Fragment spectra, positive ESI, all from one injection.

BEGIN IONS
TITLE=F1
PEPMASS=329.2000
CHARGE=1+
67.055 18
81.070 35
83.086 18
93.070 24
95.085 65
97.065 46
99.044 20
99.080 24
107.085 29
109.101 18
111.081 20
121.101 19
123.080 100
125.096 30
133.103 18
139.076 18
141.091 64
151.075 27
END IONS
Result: Small ions: 109.101 C8H13+, 107.085 C8H11+, 95.085 C7H11+, 93.070 C7H9+, 83.086 C6H11+, 81.070 C6H9+, 67.055 C5H7+. Formula: undetermined. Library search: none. RT = 231 s

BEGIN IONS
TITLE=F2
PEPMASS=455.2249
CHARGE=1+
55.055 1
83.086 1 C6H11+
93.070 1
97.101 3 C7H13+
99.044 1
107.086 1 C8H11+
125.096 6
135.080 1
153.091 1
171.101 2 C9H15O3+
189.112 6 C9H17O4+
211.094 24 C9H16NaO4+
212.097 3
245.138 5
246.142 1
267.120 17 C12H20NaO5+
268.123 2
455.225 100 C21H36NaO9+ (precursor)
END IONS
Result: Ion formula probably C21H36NaO9+. RT = 232 s

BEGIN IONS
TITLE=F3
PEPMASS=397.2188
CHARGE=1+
55.055 22 C4H7+
67.055 21 C5H7+
81.070 20 C6H9+
83.086 22 C6H11+
93.070 22 C7H9+
95.086 19 C7H11+
97.101 65 C7H13+
99.044 22 C5H7O2+
107.085 39 C8H11+
109.101 24 C8H13+
125.096 100
127.112 25 C8H15O+
153.091 29 C9H13O2+
155.107 22 C9H15O2+
189.112 74 C9H17O4+
209.117 20 C12H17O3+
227.127 38 C12H19O4+
397.220 76 C19H34NaO7+ (precursor)
END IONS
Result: Ion formula probably C19H34NaO7+. Another ion of the same compound would help confirm this. Estimated probability 0.68. RT = 232 s

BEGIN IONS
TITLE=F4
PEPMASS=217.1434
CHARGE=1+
55.055 18 C4H7+
67.054 10 C5H7+
69.034 6 C4H5O+
79.054 9 C6H7+
81.070 7 C6H9+
83.086 24 C6H11+
93.070 11 C7H9+
97.101 83 C7H13+
98.104 7
107.085 38 C8H11+
125.096 100
126.099 10
135.081 29
153.091 24 C9H13O2+
171.101 7 C9H15O3+
171.138 10 C10H19O2+
176.972 14
217.143 36 C11H21O4+ (precursor)
END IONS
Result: [M+H]+ of C11H20O4; best candidate, uncertain: azelaic acid monoethyl ester, CCOC(=O)CCCCCCCC(=O)O. Estimated probability 0.54. RT = 232 s.
Ranked candidates for C11H20O4 [M+H]+: 0.54 azelaic acid monoethyl ester, CCOC(=O)CCCCCCCC(=O)O; 0.03 Undecanedioic acid, O=C(O)CCCCCCCCCC(=O)O; 0.43 not listed

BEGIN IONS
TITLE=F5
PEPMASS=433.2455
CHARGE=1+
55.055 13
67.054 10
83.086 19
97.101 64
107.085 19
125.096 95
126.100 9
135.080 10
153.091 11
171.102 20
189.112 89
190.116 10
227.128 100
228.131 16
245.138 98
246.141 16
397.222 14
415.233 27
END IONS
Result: Reads as magnesium adduct ion (MgC18H39N3O5S+). Estimated probability 0.54. RT = 233 s

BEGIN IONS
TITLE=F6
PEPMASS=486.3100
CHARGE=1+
93.070 31 C7H9+
95.085 27 C7H11+
99.045 55 C5H7O2+
107.085 39 C8H11+
109.065 26 C7H9O+
123.082 32
125.096 65
137.096 26 C9H13O+
153.091 28 C9H13O2+
165.091 45 C10H13O2+
183.102 47 C10H15O3+
227.131 49
261.042 95
286.049 26
316.060 38
412.118 100
413.121 28
430.128 29
END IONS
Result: Ion formula probably C25H44NO8+. Another ion of the same compound would help confirm this. Estimated probability 0.57. RT = 234 s

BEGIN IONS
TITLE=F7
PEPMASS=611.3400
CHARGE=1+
59.050 33 C3H7O+
89.060 77
95.086 36 C7H11+
99.045 31 C5H7O2+
107.086 46 C8H11+
109.066 28 C7H9O+
121.103 27
123.081 44
125.096 42
133.086 47
135.082 31
153.093 30
163.114 28
167.070 52 C9H11O3+
181.052 38
191.073 33
209.118 27 C12H17O3+
611.339 100 C33H47N4O7+ (precursor)
END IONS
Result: Likely formula C33H46N4O7 ([M+H]+, ion C33H47N4O7+). A better scan would help confirm this. Estimated probability 0.71. RT = 234 s

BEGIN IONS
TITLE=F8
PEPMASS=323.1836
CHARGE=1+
71.086 27 C5H11+
81.070 34 C6H9+
93.070 32 C7H9+
95.049 27 C6H7O+
95.086 41 C7H11+
99.045 36 C5H7O2+
99.080 34 C6H11O+
107.086 47 C8H11+
109.065 38 C7H9O+
109.101 27 C8H13+
119.086 28 C9H11+
123.082 38
125.098 42
135.082 32
149.096 28
153.091 52 C9H13O2+
305.178 29
323.182 100 C18H27O5+ (precursor)
END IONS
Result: Ion formula probably C18H27O5+. A better scan would help confirm this. Estimated probability 0.73. RT = 235 s

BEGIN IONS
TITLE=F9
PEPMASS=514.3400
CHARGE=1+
59.050 46 C3H7O+
93.070 46 C7H9+
95.086 42 C7H11+
99.044 98 C5H7O2+
107.087 70 C8H11+
109.065 51 C7H9O+
109.101 42 C8H13+
123.081 46
125.096 100
127.075 48 C7H11O2+
133.103 40
143.109 53
149.096 46
153.093 55
165.091 47 C10H13O2+
167.109 43
183.102 63 C10H15O3+
209.117 47 C12H17O3+
END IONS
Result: Likely formula C27H44O8 ([M+NH4]+, ion C27H48NO8+). Estimated probability 0.80. RT = 235 s

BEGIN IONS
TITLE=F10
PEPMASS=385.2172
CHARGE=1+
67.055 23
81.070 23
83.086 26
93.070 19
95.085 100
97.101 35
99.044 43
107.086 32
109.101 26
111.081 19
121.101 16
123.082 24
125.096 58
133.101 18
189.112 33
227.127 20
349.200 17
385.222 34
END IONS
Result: Small ions: 133.101 C10H13+, 109.101 C8H13+, 107.086 C8H11+, 97.101 C7H13+, 95.085 C7H11+, 93.070 C7H9+, 83.086 C6H11+, 81.070 C6H9+, 67.055 C5H7+. Formula: undetermined. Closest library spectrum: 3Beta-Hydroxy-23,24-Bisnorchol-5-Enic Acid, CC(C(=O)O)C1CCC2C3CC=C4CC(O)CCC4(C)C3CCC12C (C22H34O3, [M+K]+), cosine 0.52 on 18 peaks; too weak to name it. RT = 235 s

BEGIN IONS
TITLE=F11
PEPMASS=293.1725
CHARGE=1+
67.055 41 C5H7+
81.070 59 C6H9+
93.070 100 C7H9+
95.085 72 C7H11+
99.044 54 C5H7O2+
107.086 65 C8H11+
109.065 47 C7H9O+
111.081 58 C7H11O+
119.086 42 C9H11+
121.101 42
123.042 85
123.081 55
125.096 41
133.101 44 C10H13+
147.117 45 C11H15+
149.098 49
151.112 50 C10H15O+
275.205 60
END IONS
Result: Composition C17H25O4+; not identified further. A better scan would help confirm this. Estimated probability 0.96. RT = 236 s

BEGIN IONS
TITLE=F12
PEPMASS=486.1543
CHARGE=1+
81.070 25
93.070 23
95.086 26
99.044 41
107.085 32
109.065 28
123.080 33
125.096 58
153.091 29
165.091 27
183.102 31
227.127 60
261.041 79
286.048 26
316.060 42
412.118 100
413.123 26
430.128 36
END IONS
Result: Small ions: 107.085 C8H11+, 95.086 C7H11+, 93.070 C7H9+, 81.070 C6H9+. Formula candidates: C28H24NO7+, score 0.16. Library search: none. RT = 236 s

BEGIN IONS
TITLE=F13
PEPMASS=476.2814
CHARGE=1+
55.055 11 C4H7+
59.050 100 C3H7O+
71.049 14 C4H7O+
81.070 14 C6H9+
83.049 21 C5H7O+
85.065 13 C5H9O+
93.071 12 C7H9+
95.085 15 C7H11+
97.065 11 C6H9O+
99.044 21 C5H7O2+
107.086 19 C8H11+
109.066 14 C7H9O+
121.103 13
123.081 12
125.098 23
133.103 12
163.112 12 C11H15O+
447.347 13
END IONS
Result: Likely formula C23H38O9 ([M+NH4]+, ion C23H42NO9+). Estimated probability 0.75. RT = 237 s

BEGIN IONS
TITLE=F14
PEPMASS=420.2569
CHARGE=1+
67.055 17 C5H7+
81.070 18 C6H9+
83.086 25 C6H11+
95.085 76 C7H11+
97.101 37 C7H13+
107.085 22 C8H11+
109.101 28 C8H13+
125.096 63
153.091 17 C9H13O2+
173.120 17
189.112 45 C9H17O4+
213.112 23 C11H17O4+
215.128 36 C11H19O4+
227.128 100 C12H19O4+
229.143 32 C12H21O4+
245.138 44 C12H21O5+
385.222 83 C20H33O7+
386.225 18
END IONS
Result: Ion formula probably C20H38NO8+. RT = 237 s

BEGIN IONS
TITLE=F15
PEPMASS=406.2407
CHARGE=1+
67.054 13 C5H7+
81.070 13 C6H9+
83.086 13 C6H11+
93.070 13 C7H9+
95.085 15 C7H11+
97.101 25 C7H13+
107.086 15 C8H11+
109.065 13 C7H9O+
109.101 32 C8H13+
123.081 12
125.096 47
135.081 13
153.091 12 C9H13O2+
155.107 32 C9H15O2+
171.102 18 C9H15O3+
173.117 65 C9H17O3+
189.112 100 C9H17O4+
233.115 18
END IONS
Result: Likely formula C19H32O8 ([M+NH4]+, ion C19H36NO8+). A better scan would help confirm this. Estimated probability 0.77. RT = 237 s.
Ranked candidates for C19H32O8 [M+NH4]+: 0.15 9-(8-carboxyoctanoyloxymethoxy)-9-oxononanoic acid, O=C(O)CCCCCCCC(=O)OCOC(=O)CCCCCCCC(=O)O; 0.03 O=C(O)CCCCCCCC(=O)OC(CCCCCCCC(=O)O)C(=O)O (in silico); 0.82 not listed

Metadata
Organism: Homo sapiens
Acquired on: Q Exactive
Study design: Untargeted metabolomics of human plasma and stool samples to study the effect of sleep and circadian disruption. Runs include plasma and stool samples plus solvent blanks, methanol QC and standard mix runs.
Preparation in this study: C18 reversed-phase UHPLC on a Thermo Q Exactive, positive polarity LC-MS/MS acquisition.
Method: C18 RP-UHPLC, positive mode, Q Exactive
Material: feces
Dataset: ONR HumanStudy
Tags: Sleep
